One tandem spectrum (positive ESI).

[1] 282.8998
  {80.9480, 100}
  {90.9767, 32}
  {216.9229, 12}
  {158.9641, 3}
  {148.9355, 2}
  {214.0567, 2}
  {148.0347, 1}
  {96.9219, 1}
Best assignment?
Reads as inorganic or metal-containing ion. (p = 0.80). Retention 0.2 min.

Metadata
Species: Homo sapiens
Acquired on: Q Exactive
Study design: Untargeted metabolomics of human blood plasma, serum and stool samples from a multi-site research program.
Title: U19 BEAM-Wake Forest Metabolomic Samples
